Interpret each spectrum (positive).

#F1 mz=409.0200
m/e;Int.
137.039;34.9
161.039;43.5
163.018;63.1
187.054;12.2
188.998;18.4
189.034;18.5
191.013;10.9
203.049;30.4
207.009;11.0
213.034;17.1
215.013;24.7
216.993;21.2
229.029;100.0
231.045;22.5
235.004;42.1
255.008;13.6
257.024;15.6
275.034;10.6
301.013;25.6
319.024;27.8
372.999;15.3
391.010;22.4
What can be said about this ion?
Reads as metal adduct ion. Estimated probability 0.76. RT = 270 s

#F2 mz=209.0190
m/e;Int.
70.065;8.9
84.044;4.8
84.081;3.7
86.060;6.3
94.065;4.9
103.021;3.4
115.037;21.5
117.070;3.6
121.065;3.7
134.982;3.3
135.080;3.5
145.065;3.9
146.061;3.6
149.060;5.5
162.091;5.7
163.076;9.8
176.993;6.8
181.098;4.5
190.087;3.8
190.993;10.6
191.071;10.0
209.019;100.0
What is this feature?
Mass differences fit CH4O to 176.993. By mass alone: 84.044 C4H6NO+. RT = 276 s

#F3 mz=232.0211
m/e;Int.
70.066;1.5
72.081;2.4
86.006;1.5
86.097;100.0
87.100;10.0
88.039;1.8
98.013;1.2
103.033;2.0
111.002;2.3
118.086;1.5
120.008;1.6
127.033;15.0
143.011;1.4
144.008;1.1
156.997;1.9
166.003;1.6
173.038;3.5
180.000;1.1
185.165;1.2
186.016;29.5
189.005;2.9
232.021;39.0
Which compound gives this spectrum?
Composition C7H10N3O2S2+; not identified further. This scan alone may not settle the call. Some main peaks are unassigned, so the spectrum may be mixed. RT = 270 s

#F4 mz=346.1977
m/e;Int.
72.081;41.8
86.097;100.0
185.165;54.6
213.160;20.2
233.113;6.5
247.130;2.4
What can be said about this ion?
C15H28N3O6+; most likely C15H27N3O6 as [M+H]+. No structure assigned. Likely class: Polypeptides. Estimated probability 0.98. RT = 277 s.
Peak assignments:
m/z 233.113 C9H17N2O5+
m/z 213.160 C11H21N2O2+
m/z 185.165 C10H21N2O+
m/z 86.097 C5H12N+
m/z 72.081 C4H10N+
Chance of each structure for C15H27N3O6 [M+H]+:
Leu-Val-Asp, CC(C)CC(N)C(=O)NC(C(=O)NC(CC(=O)O)C(=O)O)C(C)C (30%)
Ile-Val-Asp, CCC(C)C(N)C(=O)NC(C(=O)NC(CC(=O)O)C(=O)O)C(C)C (10%)
other (60%)

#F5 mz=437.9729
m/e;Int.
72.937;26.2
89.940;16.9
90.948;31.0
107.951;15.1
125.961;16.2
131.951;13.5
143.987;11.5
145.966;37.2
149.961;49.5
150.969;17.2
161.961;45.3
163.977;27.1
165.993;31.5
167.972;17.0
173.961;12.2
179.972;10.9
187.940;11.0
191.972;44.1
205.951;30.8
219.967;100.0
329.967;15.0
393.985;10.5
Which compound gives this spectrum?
Reads as inorganic or metal-containing ion. Estimated probability 0.80. RT = 272 s

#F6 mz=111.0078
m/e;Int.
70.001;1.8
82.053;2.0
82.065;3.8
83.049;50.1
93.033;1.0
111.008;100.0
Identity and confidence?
Composition C5H3O3+; not identified further. Possibly formed in the source. RT = 270 s

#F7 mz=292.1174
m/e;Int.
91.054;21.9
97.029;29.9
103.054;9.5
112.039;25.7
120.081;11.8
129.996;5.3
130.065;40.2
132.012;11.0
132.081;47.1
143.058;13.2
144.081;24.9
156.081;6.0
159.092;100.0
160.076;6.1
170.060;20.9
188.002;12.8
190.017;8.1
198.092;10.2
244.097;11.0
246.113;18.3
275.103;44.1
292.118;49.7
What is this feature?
Ion formula probably C15H18NO5+. This scan alone may not settle the call. Estimated probability 0.71. RT = 277 s.
Peak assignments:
m/z 292.118 C15H18NO5+ (precursor)
m/z 246.113 C14H16NO3+ loss of CH2O2
m/z 244.097 C14H14NO3+ loss of CH4O2
m/z 198.092 C13H12NO+ loss of C2H6O4
m/z 170.060 C11H8NO+
m/z 160.076 C10H10NO+
m/z 156.081 C11H10N+
m/z 144.081 C10H10N+
m/z 132.081 C9H10N+
m/z 130.065 C9H8N+
m/z 120.081 C8H10N+
m/z 112.039 C5H6NO2+
m/z 103.054 C8H7+
m/z 97.029 C5H5O2+
m/z 91.054 C7H7+

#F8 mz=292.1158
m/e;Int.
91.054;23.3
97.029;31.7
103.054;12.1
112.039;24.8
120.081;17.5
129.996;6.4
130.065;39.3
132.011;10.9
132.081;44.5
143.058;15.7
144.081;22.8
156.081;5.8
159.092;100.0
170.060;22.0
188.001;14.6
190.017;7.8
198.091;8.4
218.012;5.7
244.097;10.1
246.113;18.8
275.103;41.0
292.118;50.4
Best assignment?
By mass alone: 159.092 C10H11N2+, 156.081 C11H10N+, 132.081 C9H10N+, 130.065 C9H8N+, 120.081 C8H10N+, 112.039 C5H6NO2+, 103.054 C8H7+, 97.029 C5H5O2+, 91.054 C7H7+. RT = 272 s

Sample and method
Species: Solanum lycopersicum
MS platform: Q Exactive
Material: Mesocarp
Method: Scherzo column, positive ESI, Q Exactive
Extract: methanol-water (1:1)
Study: Tomato Endophyte Positive Mode
Keywords: Tomato, Endophyte
